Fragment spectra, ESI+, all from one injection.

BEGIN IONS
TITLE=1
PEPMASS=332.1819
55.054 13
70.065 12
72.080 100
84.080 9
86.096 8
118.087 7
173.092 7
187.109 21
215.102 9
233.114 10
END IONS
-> [M+H]+ of C14H25N3O6; a weak lead is Val-Asp-Val, CC(C)C(N)C(=O)NC(CC(=O)O)C(=O)NC(C(=O)O)C(C)C or something close to it. Elutes at 383 s.
Possible structures for C14H25N3O6 [M+H]+ (probability): Val-Asp-Val, CC(C)C(N)C(=O)NC(CC(=O)O)C(=O)NC(C(=O)O)C(C)C (60%) | something else (40%)
Fragment ions: 55.054 = C4H7+ | 70.065 = C4H8N+ | 72.080 = C4H10N+ | 84.080 = C5H10N+ | 118.087 = C5H12NO2+ | 173.092 = C7H13N2O3+ loss of C7H13NO3 | 187.109 = C8H15N2O3+ loss of C6H11NO3 | 233.114 = C9H17N2O5+ loss of C5H9NO

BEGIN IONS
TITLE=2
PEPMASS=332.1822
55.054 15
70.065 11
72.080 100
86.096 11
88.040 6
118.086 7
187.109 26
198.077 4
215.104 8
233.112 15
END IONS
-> [M+H]+ of C14H25N3O6; a weak lead is Val-Asp-Val, CC(C)C(N)C(=O)NC(CC(=O)O)C(=O)NC(C(=O)O)C(C)C or something close to it. Elutes at 384 s.
Possible structures for C14H25N3O6 [M+H]+ (probability): Val-Asp-Val, CC(C)C(N)C(=O)NC(CC(=O)O)C(=O)NC(C(=O)O)C(C)C (61%) | something else (39%)
Fragment ions: 55.054 = C4H7+ | 70.065 = C4H8N+ | 72.080 = C4H10N+ | 86.096 = C5H12N+ | 88.040 = C3H6NO2+ | 118.086 = C5H12NO2+ | 187.109 = C8H15N2O3+ loss of C6H11NO3 | 198.077 = C9H12NO4+ loss of C5H14N2O2 | 215.104 = C9H15N2O4+ loss of C5H11NO2

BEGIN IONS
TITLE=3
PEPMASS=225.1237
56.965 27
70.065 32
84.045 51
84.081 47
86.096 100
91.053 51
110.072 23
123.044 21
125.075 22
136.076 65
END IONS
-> Best ion formula, uncertain: C11H17N2O3+. Elutes at 385 s.
Fragment ions: 70.065 = C4H8N+ loss of C7H9NO3 | 84.045 = C4H6NO+ loss of C7H11NO2 | 84.081 = C5H10N+ loss of C6H7NO3 | 86.096 = C5H12N+ loss of C6H5NO3 | 123.044 = C7H7O2+ loss of C4H10N2O | 136.076 = C8H10NO+ loss of C3H7NO2

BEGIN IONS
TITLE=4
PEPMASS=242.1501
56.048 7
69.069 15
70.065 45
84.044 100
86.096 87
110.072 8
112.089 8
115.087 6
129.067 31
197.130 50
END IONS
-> [M+H]+ of C11H19N3O3; a weak lead is CC(C)CC1NC(=O)C(CCC(N)=O)NC1=O or something close to it. Class: Carboxylic acids and derivatives. Elutes at 385 s.
Possible structures for C11H19N3O3 [M+H]+ (probability): CC(C)CC1NC(=O)C(CCC(N)=O)NC1=O (60%) | something else (40%)
Fragment ions: 69.069 = C5H9+ loss of C6H11N3O3 | 70.065 = C4H8N+ loss of C7H12N2O3 | 84.044 = C4H6NO+ loss of C7H14N2O2 | 86.096 = C5H12N+ loss of C6H8N2O3 | 110.072 = C5H8N3+ loss of C6H12O3 | 115.087 = C5H11N2O+ loss of C6H9NO2 | 129.067 = C5H9N2O2+ loss of C6H11NO | 197.130 = C10H17N2O2+ loss of CH3NO

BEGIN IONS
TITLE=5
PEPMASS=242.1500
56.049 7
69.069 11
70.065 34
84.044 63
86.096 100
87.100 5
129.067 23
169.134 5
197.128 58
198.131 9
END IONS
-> [M+H]+ of C11H19N3O3; a weak lead is CC(C)CC1NC(=O)C(CCC(N)=O)NC1=O or something close to it. Class: Carboxylic acids and derivatives. Elutes at 385 s.
Possible structures for C11H19N3O3 [M+H]+ (probability): CC(C)CC1NC(=O)C(CCC(N)=O)NC1=O (60%) | something else (40%)
Fragment ions: 56.049 = C3H6N+ loss of C8H14N2O3 | 70.065 = C4H8N+ loss of C7H12N2O3 | 84.044 = C4H6NO+ loss of C7H14N2O2 | 86.096 = C5H12N+ loss of C6H8N2O3 | 129.067 = C5H9N2O2+ loss of C6H11NO | 169.134 = C9H17N2O+ loss of C2H3NO2 | 197.128 = C10H17N2O2+ loss of CH3NO

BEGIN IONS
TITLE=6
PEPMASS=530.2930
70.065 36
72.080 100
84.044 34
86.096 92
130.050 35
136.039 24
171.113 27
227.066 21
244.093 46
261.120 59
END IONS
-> [M+H]+ of C22H39N7O8; a weak lead is CCC(C)C(N)C(=O)NCC(=O)NC(C(=O)NC(CC(N)=O)C(=O)NC(CCC(N)=O)C(=O)O)C(C)C or something close to it. Elutes at 380 s.
Possible structures for C22H39N7O8 [M+H]+ (probability): CCC(C)C(N)C(=O)NCC(=O)NC(C(=O)NC(CC(N)=O)C(=O)NC(CCC(N)=O)C(=O)O)C(C)C (31%) | something else (69%)
Fragment ions: 70.065 = C4H8N+ | 72.080 = C4H10N+ | 84.044 = C4H6NO+ | 86.096 = C5H12N+ | 130.050 = C5H8NO3+ | 136.039 = C7H6NO2+ | 171.113 = C8H15N2O2+ | 227.066 = C9H11N2O5+ | 244.093 = C9H14N3O5+ | 261.120 = C9H17N4O5+

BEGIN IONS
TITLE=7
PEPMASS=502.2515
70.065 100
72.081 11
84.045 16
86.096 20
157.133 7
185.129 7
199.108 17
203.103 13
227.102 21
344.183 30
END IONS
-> C21H36N5O9+; most likely C21H35N5O9 as [M+H]+. No structure assigned. A better scan would help confirm this. Elutes at 384 s.
Fragment ions: 70.065 = C4H8N+ | 72.081 = C4H10N+ | 84.045 = C4H6NO+ | 86.096 = C5H12N+ | 157.133 = C8H17N2O+ | 185.129 = C9H17N2O2+ | 199.108 = C9H15N2O3+ | 203.103 = C8H15N2O4+ | 227.102 = C10H15N2O4+ | 344.183 = C15H26N3O6+ loss of C6H10N2O3

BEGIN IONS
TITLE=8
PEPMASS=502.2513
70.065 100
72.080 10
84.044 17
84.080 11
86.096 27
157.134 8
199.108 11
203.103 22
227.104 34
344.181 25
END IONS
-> C21H36N5O9+; most likely C21H35N5O9 as [M+H]+. No structure assigned. A better scan would help confirm this. Elutes at 384 s.
Fragment ions: 70.065 = C4H8N+ | 72.080 = C4H10N+ | 84.044 = C4H6NO+ | 84.080 = C5H10N+ | 86.096 = C5H12N+ | 157.134 = C8H17N2O+ | 199.108 = C9H15N2O3+ | 203.103 = C8H15N2O4+ | 227.104 = C10H15N2O4+ | 344.181 = C15H26N3O6+ loss of C6H10N2O3

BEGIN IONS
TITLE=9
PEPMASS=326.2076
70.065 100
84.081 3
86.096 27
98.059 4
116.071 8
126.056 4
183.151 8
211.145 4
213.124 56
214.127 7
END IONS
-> [M+H]+ of C16H27N3O4; a weak lead is Ile-Pro-Pro, CCC(C)C(N)C(=O)N1CCCC1C(=O)N1CCCC1C(=O)O or something close to it. Class: Polypeptides. Elutes at 383 s.
Possible structures for C16H27N3O4 [M+H]+ (probability): Ile-Pro-Pro, CCC(C)C(N)C(=O)N1CCCC1C(=O)N1CCCC1C(=O)O (56%) | Leu-Pro-Pro, CC(C)CC(N)C(=O)N1CCCC1C(=O)N1CCCC1C(=O)O (13%) | something else (31%)
Fragment ions: 70.065 = C4H8N+ | 86.096 = C5H12N+ | 116.071 = C5H10NO2+ | 126.056 = C6H8NO2+ | 211.145 = C11H19N2O2+ loss of C5H9NO2 | 213.124 = C10H17N2O3+ loss of C6H11NO

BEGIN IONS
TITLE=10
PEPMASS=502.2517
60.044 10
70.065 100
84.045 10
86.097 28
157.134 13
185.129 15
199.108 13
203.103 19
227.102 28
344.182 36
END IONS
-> C21H36N5O9+; most likely C21H35N5O9 as [M+H]+. No structure assigned. A better scan would help confirm this. Elutes at 384 s.
Fragment ions: 60.044 = C2H6NO+ | 70.065 = C4H8N+ | 84.045 = C4H6NO+ | 86.097 = C5H12N+ | 157.134 = C8H17N2O+ | 185.129 = C9H17N2O2+ | 199.108 = C9H15N2O3+ | 203.103 = C8H15N2O4+ | 227.102 = C10H15N2O4+ | 344.182 = C15H26N3O6+ loss of C6H10N2O3

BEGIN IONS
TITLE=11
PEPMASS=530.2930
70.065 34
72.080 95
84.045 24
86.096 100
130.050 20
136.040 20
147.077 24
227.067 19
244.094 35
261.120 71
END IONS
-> [M+H]+ of C22H39N7O8; a weak lead is CCC(C)C(N)C(=O)NCC(=O)NC(C(=O)NC(CC(N)=O)C(=O)NC(CCC(N)=O)C(=O)O)C(C)C or something close to it. Class: Polypeptides. Elutes at 380 s.
Possible structures for C22H39N7O8 [M+H]+ (probability): CCC(C)C(N)C(=O)NCC(=O)NC(C(=O)NC(CC(N)=O)C(=O)NC(CCC(N)=O)C(=O)O)C(C)C (31%) | something else (69%)
Fragment ions: 70.065 = C4H8N+ | 72.080 = C4H10N+ | 84.045 = C4H6NO+ | 86.096 = C5H12N+ | 130.050 = C5H8NO3+ | 136.040 = C7H6NO2+ | 147.077 = C5H11N2O3+ | 244.094 = C10H10N7O+ | 261.120 = C9H17N4O5+

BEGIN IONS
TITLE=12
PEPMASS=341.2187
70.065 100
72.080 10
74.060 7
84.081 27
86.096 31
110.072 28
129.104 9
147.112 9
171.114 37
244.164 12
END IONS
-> Best ion formula, uncertain: C16H29N4O4+. Elutes at 384 s.
Fragment ions: 70.065 = C4H8N+ | 74.060 = C3H8NO+ | 84.081 = C5H10N+ | 86.096 = C5H12N+ | 110.072 = C5H8N3+ | 171.114 = C8H15N2O2+ loss of C8H14N2O2

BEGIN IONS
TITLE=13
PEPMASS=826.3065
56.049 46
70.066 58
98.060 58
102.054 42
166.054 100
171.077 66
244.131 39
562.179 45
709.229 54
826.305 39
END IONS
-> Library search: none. Formula: undetermined. Low-mass fragments fit 171.077 C7H11N2O3+, 98.060 C5H8NO+, 70.066 C4H8N+. Elutes at 385 s.

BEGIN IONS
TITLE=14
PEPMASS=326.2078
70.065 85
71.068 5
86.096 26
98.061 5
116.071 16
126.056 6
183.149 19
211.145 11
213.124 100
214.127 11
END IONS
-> [M+H]+ of C16H27N3O4; a weak lead is Ile-Pro-Pro, CCC(C)C(N)C(=O)N1CCCC1C(=O)N1CCCC1C(=O)O or something close to it. Elutes at 382 s.
Possible structures for C16H27N3O4 [M+H]+ (probability): Ile-Pro-Pro, CCC(C)C(N)C(=O)N1CCCC1C(=O)N1CCCC1C(=O)O (56%) | Leu-Pro-Pro, CC(C)CC(N)C(=O)N1CCCC1C(=O)N1CCCC1C(=O)O (13%) | something else (31%)
Fragment ions: 70.065 = C4H8N+ | 86.096 = C5H12N+ | 98.061 = C5H8NO+ | 116.071 = C5H10NO2+ | 126.056 = C6H8NO2+ | 183.149 = C10H19N2O+ loss of C6H9NO3 | 211.145 = C11H19N2O2+ loss of C5H9NO2 | 213.124 = C10H17N2O3+ loss of C6H11NO

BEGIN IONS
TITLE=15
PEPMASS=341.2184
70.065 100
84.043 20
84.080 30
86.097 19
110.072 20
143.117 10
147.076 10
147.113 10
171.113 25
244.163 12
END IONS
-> [M+H]+ of C16H28N4O4; a weak lead is prolylprolyllysine, NCCCCC(NC(=O)C1CCCN1C(=O)C1CCCN1)C(=O)O or something close to it. Elutes at 385 s.
Possible structures for C16H28N4O4 [M+H]+ (probability): prolylprolyllysine, NCCCCC(NC(=O)C1CCCN1C(=O)C1CCCN1)C(=O)O (20%) | Pro-Lys-Pro, NCCCCC(NC(=O)C1CCCN1)C(=O)N1CCCC1C(=O)O (4%) | something else (76%)
Fragment ions: 70.065 = C4H8N+ | 84.080 = C5H10N+ | 86.097 = C5H12N+ | 110.072 = C5H8N3+ | 147.076 = C5H11N2O3+ loss of C11H18N2O | 147.113 = C6H15N2O2+ loss of C10H14N2O2 | 171.113 = C8H15N2O2+ loss of C8H14N2O2

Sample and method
Species: Pseudomonas aeruginosa
Mass spectrometer: timsTOF Pro
Medium: LB medium
Strain: isolate MHH17704
Extract: methanol
Material: bacterial cell pellet
Time: grown to OD600 about 2
Method: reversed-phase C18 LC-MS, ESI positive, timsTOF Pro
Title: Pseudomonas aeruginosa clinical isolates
